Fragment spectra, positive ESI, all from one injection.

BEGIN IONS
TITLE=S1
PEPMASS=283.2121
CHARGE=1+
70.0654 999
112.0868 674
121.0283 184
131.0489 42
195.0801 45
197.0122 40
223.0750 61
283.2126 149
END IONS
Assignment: Small ions: 112.0868 C5H10N3+, 70.0654 C4H8N+. Often a marker: 70.0654 (proline immonium); isomers are possible. Formula candidates: C14H27N4O2+ 0.40. Elutes at 2.9 min.

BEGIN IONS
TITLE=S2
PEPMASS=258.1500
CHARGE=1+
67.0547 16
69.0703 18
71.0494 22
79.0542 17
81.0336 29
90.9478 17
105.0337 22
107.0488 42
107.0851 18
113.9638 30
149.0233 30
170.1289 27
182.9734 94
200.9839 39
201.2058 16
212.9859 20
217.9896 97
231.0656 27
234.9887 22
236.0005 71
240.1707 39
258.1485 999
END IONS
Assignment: Small ions: 107.0851 C8H11+, 107.0488 C7H7O+, 81.0336 C5H5O+, 79.0542 C6H7+, 71.0494 C4H7O+, 69.0703 C5H9+, 67.0547 C5H7+. Elutes at 3.0 min.

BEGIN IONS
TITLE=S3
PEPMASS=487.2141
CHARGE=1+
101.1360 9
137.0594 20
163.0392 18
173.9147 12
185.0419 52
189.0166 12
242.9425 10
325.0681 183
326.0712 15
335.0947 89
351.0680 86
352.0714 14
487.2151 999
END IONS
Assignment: Ion C21H36NaO11+, likely [M+Na]+ of C21H36O11; structure open. Elutes at 3.1 min.

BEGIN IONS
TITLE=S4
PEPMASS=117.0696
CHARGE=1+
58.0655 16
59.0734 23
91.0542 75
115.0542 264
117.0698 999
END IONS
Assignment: Composition C9H9+; not identified further. Elutes at 3.1 min.

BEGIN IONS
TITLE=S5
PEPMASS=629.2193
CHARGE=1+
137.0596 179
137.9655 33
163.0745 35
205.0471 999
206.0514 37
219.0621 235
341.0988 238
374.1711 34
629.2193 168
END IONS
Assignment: Ion C30H38NaO13+, likely [M+Na]+ of C30H38O13; structure open. Confidence 0.75. Elutes at 3.1 min.
Annotated peaks: m/z 137.0596 C8H9O2+; m/z 205.0471 C9H10NaO4+; m/z 219.0621 C10H12NaO4+; m/z 341.0988 C17H18NaO6+; m/z 629.2193 precursor

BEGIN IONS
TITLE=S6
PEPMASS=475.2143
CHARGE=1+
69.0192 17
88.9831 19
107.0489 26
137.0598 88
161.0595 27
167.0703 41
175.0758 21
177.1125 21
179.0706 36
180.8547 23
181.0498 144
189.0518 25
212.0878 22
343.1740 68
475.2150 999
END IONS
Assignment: Mass differences fit C5H8O4 to 343.1740. Small ions: 137.0598 C8H9O2+, 107.0489 C7H7O+. Elutes at 3.2 min.

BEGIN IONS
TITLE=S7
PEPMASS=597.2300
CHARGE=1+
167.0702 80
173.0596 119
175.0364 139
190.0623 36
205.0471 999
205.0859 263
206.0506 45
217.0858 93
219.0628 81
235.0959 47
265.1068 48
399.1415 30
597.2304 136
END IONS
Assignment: Ion C30H38NaO11+, likely [M+Na]+ of C30H38O11; structure open. Confidence 0.88. Elutes at 3.2 min.
Annotated peaks: m/z 167.0702 C9H11O3+; m/z 173.0596 C11H9O2+; m/z 175.0364 C8H8NaO3+; m/z 205.0471 C9H10NaO4+; m/z 205.0859 C12H13O3+; m/z 217.0858 C13H13O3+; m/z 219.0628 C10H12NaO4+; m/z 235.0959 C13H15O4+; m/z 265.1068 C14H17O5+; m/z 597.2304 precursor

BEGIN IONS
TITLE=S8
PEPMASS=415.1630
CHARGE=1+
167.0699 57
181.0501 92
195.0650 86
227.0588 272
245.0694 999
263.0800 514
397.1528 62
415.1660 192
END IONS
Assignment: Unassigned. Elutes at 3.3 min.

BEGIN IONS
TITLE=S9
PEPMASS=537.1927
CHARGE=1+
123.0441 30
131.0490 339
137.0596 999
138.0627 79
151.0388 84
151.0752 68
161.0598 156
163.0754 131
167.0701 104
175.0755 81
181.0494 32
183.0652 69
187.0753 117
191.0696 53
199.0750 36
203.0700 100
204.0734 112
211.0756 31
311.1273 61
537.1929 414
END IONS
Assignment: Formula candidates: C21H33N2O14+ 0.57. Top candidate: [M+H]+ of C21H32N2O14. Assuming C21H33N2O14+: main product ions: 311.1273 C19H19O4+, 203.0700 C12H11O3+, 191.0696 C11H11O3+, 187.0753 C12H11O2+, 183.0652 C9H11O4+, 175.0755 C11H11O2+, 167.0701 C9H11O3+, 163.0754 C10H11O2+, 161.0598 C10H9O2+, 151.0752 C9H11O2+, 151.0388 C8H7O3+, 137.0596 C8H9O2+, 131.0490 C9H7O+. Elutes at 3.3 min.

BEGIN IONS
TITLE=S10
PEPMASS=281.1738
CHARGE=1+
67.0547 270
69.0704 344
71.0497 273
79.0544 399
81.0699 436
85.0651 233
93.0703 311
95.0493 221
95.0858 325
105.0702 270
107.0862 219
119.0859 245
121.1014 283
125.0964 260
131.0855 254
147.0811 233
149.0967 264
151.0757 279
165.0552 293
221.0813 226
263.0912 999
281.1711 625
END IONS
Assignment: Small ions: 151.0757 C9H11O2+, 131.0855 C10H11+, 125.0964 C8H13O+, 121.1014 C9H13+, 119.0859 C9H11+, 105.0702 C8H9+, 95.0858 C7H11+, 95.0493 C6H7O+, 93.0703 C7H9+, 85.0651 C5H9O+, 81.0699 C6H9+, 79.0544 C6H7+, 71.0497 C4H7O+, 69.0704 C5H9+, 67.0547 C5H7+. Elutes at 3.3 min.

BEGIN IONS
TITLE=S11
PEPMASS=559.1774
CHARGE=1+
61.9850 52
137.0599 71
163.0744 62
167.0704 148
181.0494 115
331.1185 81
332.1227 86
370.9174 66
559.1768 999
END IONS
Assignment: Tentative composition C26H32NaO12+. Confidence 0.82. Elutes at 3.4 min.
Annotated peaks: m/z 137.0599 C8H9O2+; m/z 163.0744 C10H11O2+; m/z 167.0704 C9H11O3+; m/z 181.0494 C9H9O4+; m/z 331.1185 C18H19O6+; m/z 332.1227 C16H21NaO6+•; m/z 559.1768 precursor

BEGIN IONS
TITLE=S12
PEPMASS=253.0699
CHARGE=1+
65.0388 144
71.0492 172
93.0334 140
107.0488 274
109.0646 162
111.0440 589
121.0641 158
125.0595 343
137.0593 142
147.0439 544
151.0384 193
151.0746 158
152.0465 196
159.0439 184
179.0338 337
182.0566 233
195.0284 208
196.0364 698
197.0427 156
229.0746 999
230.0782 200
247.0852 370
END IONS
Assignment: Tentative composition C12H13O6+. Confidence 0.55. Elutes at 3.4 min.
Annotated peaks: m/z 65.0388 C5H5+ (C7H8O6 lost); m/z 71.0492 C4H7O+ (C8H6O5 lost); m/z 93.0334 C6H5O+ (C6H8O5 lost); m/z 107.0488 C7H7O+ (C5H6O5 lost); m/z 109.0646 C7H9O+ (C5H4O5 lost); m/z 111.0440 C6H7O2+ (C6H6O4 lost); m/z 121.0641 C8H9O+ (C4H4O5 lost); m/z 125.0595 C7H9O2+ (C5H4O4 lost); m/z 137.0593 C8H9O2+ (C4H4O4 lost); m/z 147.0439 C9H7O2+ (C3H6O4 lost); m/z 151.0384 C8H7O3+ (C4H6O3 lost); m/z 151.0746 C9H11O2+ (C3H2O4 lost); m/z 152.0465 C8H8O3+•; m/z 159.0439 C10H7O2+ (C2H6O4 lost); m/z 179.0338 C9H7O4+ (C3H6O2 lost); m/z 182.0566 C9H10O4+•; m/z 195.0284 C9H7O5+ (C3H6O lost); m/z 196.0364 C9H8O5+•

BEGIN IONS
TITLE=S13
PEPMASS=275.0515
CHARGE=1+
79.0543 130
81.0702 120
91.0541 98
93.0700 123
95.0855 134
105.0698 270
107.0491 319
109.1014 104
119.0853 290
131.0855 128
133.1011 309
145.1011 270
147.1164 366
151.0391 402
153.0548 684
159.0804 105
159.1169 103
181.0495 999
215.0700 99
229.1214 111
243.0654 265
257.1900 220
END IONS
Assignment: Tentative composition C12H12NaO6+. Another ion of the same compound would help confirm this. Confidence 0.69. Elutes at 3.4 min.
Annotated peaks: m/z 79.0543 C6H7+ (C6H5NaO6 lost); m/z 81.0702 C6H9+ (C6H3NaO6 lost); m/z 91.0541 C7H7+ (C5H5NaO6 lost); m/z 93.0700 C7H9+ (C5H3NaO6 lost); m/z 105.0698 C8H9+ (C4H3NaO6 lost); m/z 107.0491 C7H7O+ (C5H5NaO5 lost); m/z 119.0853 C9H11+ (C3HNaO6 lost); m/z 151.0391 C8H7O3+ (C4H5NaO3 lost); m/z 153.0548 C8H9O3+ (C4H3NaO3 lost); m/z 181.0495 C9H9O4+ (C3H3NaO2 lost)

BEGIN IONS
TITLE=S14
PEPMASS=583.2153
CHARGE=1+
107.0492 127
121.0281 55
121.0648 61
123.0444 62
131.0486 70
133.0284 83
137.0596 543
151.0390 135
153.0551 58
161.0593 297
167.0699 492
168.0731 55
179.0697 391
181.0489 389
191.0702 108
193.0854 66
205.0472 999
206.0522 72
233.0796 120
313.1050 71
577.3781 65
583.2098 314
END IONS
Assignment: Small ions: 153.0551 C8H9O3+, 123.0444 C7H7O2+, 121.0648 C8H9O+, 107.0492 C7H7O+. Elutes at 3.5 min.

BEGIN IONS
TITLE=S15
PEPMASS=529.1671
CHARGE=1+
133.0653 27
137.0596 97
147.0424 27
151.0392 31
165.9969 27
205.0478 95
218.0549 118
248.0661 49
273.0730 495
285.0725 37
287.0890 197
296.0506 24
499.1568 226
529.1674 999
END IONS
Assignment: Tentative composition C25H30NaO11+. Confidence 0.83. Elutes at 3.5 min.
Annotated peaks: m/z 133.0653 C9H9O+; m/z 137.0596 C8H9O2+; m/z 147.0424 C7H8NaO2+; m/z 151.0392 C8H7O3+; m/z 205.0478 C9H10NaO4+; m/z 218.0549 C10H11NaO4+•; m/z 273.0730 C13H14NaO5+; m/z 285.0725 C14H14NaO5+; m/z 287.0890 C14H16NaO5+; m/z 499.1568 C24H28NaO10+ (CH2O lost); m/z 529.1674 precursor

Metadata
Acquired on: Q Exactive
Preparation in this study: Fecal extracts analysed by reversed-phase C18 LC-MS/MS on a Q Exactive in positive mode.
Run type: medium control
Study: ONR Primary - Rat - fecal
